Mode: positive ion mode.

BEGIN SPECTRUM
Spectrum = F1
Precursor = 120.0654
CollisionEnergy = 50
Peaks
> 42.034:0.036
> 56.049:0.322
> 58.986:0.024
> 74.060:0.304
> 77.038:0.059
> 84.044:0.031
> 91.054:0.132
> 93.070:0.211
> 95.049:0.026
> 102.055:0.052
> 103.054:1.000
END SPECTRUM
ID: The ion is C4H10NO3+. Observed at 18.4 min.

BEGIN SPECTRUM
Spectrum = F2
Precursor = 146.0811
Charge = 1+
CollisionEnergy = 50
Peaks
> 55.992:0.528
> 56.050:0.737 "C3H6N+ (C3H6O3 lost)"
> 57.034:0.583 "C3H5O+ (C3H7NO2 lost)"
> 131.837:0.473
> 146.081:1.000 "C6H12NO3+ precursor"
END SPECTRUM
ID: Likely formula C6H11NO3 ([M+H]+, ion C6H12NO3+). Confidence 0.79. Observed at 18.4 min.

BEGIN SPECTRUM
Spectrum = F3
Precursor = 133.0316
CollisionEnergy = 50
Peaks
> 44.979:0.300 "CHS+ (C4H8O2 lost)"
> 53.039:0.087 "C4H5+ (CH4O2S lost)"
> 57.033:0.123 "C3H5O+ (C2H4OS lost)"
> 58.995:0.100 "C2H3S+ (C3H6O2 lost)"
> 61.011:0.794 "C2H5S+ (C3H4O2 lost)"
> 85.028:0.156 "C4H5O2+ (CH4S lost)"
> 85.108:0.056
> 86.097:0.085
> 87.026:1.000 "C4H7S+ (CH2O2 lost)"
> 87.099:0.343
> 133.031:0.330 "C5H9O2S+ precursor"
END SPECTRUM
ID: Likely formula C5H8O2S ([M+H]+, ion C5H9O2S+). Confidence 0.73. The spectrum may be mixed. Observed at 18.4 min.
Candidates for C5H8O2S [M+H]+, with the chance of each: 3-methylsulfanyloxolan-2-one, CSC1CCOC1=O (19%); none of these (81%)

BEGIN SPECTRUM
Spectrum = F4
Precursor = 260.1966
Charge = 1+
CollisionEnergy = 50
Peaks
> 84.081:1.000 "C5H10N+"
> 86.096:0.198 "C5H12N+"
> 130.086:0.186 "C6H12NO2+"
> 165.020:0.126
> 218.189:0.105
END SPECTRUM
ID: Tentatively leucyllysine, CC(C)CC(N)C(=O)NC(CCCCN)C(=O)O or a related isomer (C12H25N3O3, [M+H]+). Confidence 0.51. Observed at 18.5 min.
Candidates for C12H25N3O3 [M+H]+, with the chance of each: H-Lys-Leu-OH, CC(C)CC(NC(=O)C(N)CCCCN)C(=O)O (29%); leucyllysine, CC(C)CC(N)C(=O)NC(CCCCN)C(=O)O (5%); [(2S)-2-amino-4-methylpentanoyl] (2S)-2,6-diaminohexanoate, CC(C)CC(N)C(=O)OC(=O)C(N)CCCCN (5%); none of these (61%)

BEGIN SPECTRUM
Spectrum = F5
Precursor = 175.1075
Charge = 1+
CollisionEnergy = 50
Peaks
> 55.086:0.350
> 58.923:0.390
> 70.065:1.000 "C4H8N+"
> 84.081:0.575 "C5H10N+ (C2H5NO3 lost)"
> 112.076:0.489 "C6H10NO+ (CH5NO2 lost)"
END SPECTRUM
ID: The ion is C7H15N2O3+. Likely class: Carboxylic acids and derivatives. Confidence 1.00. The spectrum may be mixed. Observed at 18.5 min.
Candidates for C7H11NO3 [M+NH4]+, with the chance of each: N-acetylproline, CC(=O)N1CCCC1C(=O)O (30%); none of these (70%)

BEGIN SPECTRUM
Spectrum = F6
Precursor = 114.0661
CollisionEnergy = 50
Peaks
> 44.049:1.000 "C2H6N+ (C2H2N2O lost)"
> 46.023:0.319
> 68.049:0.561
> 114.066:0.577 "C4H8N3O+ precursor"
END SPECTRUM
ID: Likely formula C4H7N3O ([M+H]+, ion C4H8N3O+). Confidence 0.87. The spectrum may be mixed. Observed at 18.5 min.
Candidates for C4H7N3O [M+H]+, with the chance of each: Creatinine, CN1CC(=O)NC1=N (34%); none of these (66%)

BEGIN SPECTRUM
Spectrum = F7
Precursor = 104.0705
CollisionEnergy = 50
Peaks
> 56.049:1.000 "C3H6N+ (CH4O2 lost)"
> 57.034:0.054 "C3H5O+ (CH5NO lost)"
> 58.065:0.096 "C3H8N+ (CH2O2 lost)"
> 61.011:0.646
> 74.060:0.044 "C3H8NO+ (CH2O lost)"
> 104.071:0.096 "C4H10NO2+ precursor"
END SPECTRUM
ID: Likely formula C4H9NO2 ([M+H]+, ion C4H10NO2+). Confidence 0.86. Observed at 18.5 min.
Candidates for C4H9NO2 [M+H]+, with the chance of each: (3-aminooxetan-3-yl)methanol, NC1(CO)COC1 (11%); none of these (89%)

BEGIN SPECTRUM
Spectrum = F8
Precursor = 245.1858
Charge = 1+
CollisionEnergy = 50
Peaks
> 69.070:0.078 "C5H9+"
> 70.065:0.178 "C4H8N+"
> 86.096:1.000 "C5H12N+"
> 94.920:0.035
> 120.081:0.064 "C8H10N+"
> 124.846:0.039
> 175.163:0.050
END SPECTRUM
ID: Tentatively H-Leu-Ile-OH, CCC(C)C(NC(=O)C(N)CC(C)C)C(=O)O or a related isomer (C12H24N2O3, [M+H]+). Likely class: Carboxylic acids and derivatives. Confidence 0.57. Observed at 18.5 min.

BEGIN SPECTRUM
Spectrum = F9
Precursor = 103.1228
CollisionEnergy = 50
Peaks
> 56.049:0.086 "C3H6N+ (C2H9N lost)"
> 69.070:0.086
> 77.039:0.091
> 86.096:1.000 "C5H12N+ (NH3 lost)"
END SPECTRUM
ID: Likely Cadaverine, NCCCCCN (C5H14N2, [M+H]+). Likely class: Organonitrogen compounds. Confidence 0.86. Observed at 18.5 min.
Candidates for C5H14N2 [M+H]+, with the chance of each: Cadaverine, NCCCCCN (86%); none of these (14%)

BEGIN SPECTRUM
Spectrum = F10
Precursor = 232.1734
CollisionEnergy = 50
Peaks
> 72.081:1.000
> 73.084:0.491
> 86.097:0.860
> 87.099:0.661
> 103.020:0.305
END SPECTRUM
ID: Tentatively ValylIsoleucine, CCC(C)C(NC(=O)C(N)C(C)C)C(=O)O or a related isomer (C11H22N2O3, [M+H]+). What was isolated is the M+1 isotope of that ion. Confidence 0.51. Observed at 18.5 min.

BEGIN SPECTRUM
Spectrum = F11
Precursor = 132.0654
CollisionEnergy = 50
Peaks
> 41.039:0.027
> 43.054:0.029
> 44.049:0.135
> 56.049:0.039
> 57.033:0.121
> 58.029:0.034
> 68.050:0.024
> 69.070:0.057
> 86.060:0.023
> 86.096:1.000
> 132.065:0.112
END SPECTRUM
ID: The ion is C5H10NO3+. Much of the strong signal is not assigned to this ion. The spectrum may be mixed. Observed at 18.5 min.

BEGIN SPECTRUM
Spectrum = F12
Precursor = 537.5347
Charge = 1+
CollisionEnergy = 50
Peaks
> 74.913:0.064
> 158.058:0.055
> 243.785:0.056
> 281.295:0.149 "C18H37N2+"
> 282.279:1.000 "C18H36NO+"
> 365.203:0.059
> 532.116:0.077
END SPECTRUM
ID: Tentative composition C34H69N2O2+. Confidence 0.87. Observed at 18.5 min.
Candidates for C34H68N2O2 [M+H]+, with the chance of each: N-[2-(hexadecanoylamino)ethyl]hexadecanamide, CCCCCCCCCCCCCCCC(=O)NCCNC(=O)CCCCCCCCCCCCCCC (46%); 2-hexyl-N-[2-(2-hexyldecanoylamino)ethyl]decanamide, CCCCCCCCC(CCCCCC)C(=O)NCCNC(=O)C(CCCCCC)CCCCCCCC (5%); none of these (49%)

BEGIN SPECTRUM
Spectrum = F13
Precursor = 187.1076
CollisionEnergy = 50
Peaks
> 70.065:1.000 "C4H8N+"
> 75.980:0.144
> 114.024:0.155
> 147.818:0.168
END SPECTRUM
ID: Likely formula C8H14N2O3 ([M+H]+, ion C8H15N2O3+). Likely class: Carboxylic acids and derivatives. Confidence 0.84. Observed at 18.5 min.
Candidates for C8H14N2O3 [M+H]+, with the chance of each: Alanyl-proline, CC(N)C(=O)N1CCCC1C(=O)O (35%); Methyl prolylglycinate, COC(=O)CNC(=O)C1CCCN1 (4%); none of these (61%)

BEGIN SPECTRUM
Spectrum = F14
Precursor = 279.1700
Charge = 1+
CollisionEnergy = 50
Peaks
> 70.065:0.624 "C4H8N+"
> 86.096:0.475 "C5H12N+"
> 120.081:1.000 "C8H10N+"
> 189.860:0.377
END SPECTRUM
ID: Likely formula C15H22N2O3 ([M+H]+, ion C15H23N2O3+). Confidence 0.87. Observed at 18.5 min.
Candidates for C15H22N2O3 [M+H]+, with the chance of each: H-Leu-Phe-OH, CC(C)CC(N)C(=O)NC(Cc1ccccc1)C(=O)O (15%); H-Ile-Phe, CCC(C)C(N)C(=O)NC(Cc1ccccc1)C(=O)O (5%); none of these (80%)

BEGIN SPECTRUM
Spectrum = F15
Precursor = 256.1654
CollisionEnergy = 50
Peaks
> 84.082:0.845 "C5H10N+"
> 88.895:0.721
> 98.060:0.771 "C5H8NO+"
> 112.076:1.000 "C6H10NO+"
> 157.089:0.875 "C11H11N+•"
> 211.144:0.947 "C11H19N2O2+ (CH3NO lost)"
END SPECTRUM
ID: Tentative composition C12H22N3O3+. A better scan would help confirm this. Confidence 0.87. Observed at 18.5 min.

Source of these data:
Organism: Escherichia coli
MS platform: Thermo Orbitrap Exploris 240
Time: 2 h
Strain: clinical isolate
Material: culture supernatant
Treatment: untreated growth control
Sample: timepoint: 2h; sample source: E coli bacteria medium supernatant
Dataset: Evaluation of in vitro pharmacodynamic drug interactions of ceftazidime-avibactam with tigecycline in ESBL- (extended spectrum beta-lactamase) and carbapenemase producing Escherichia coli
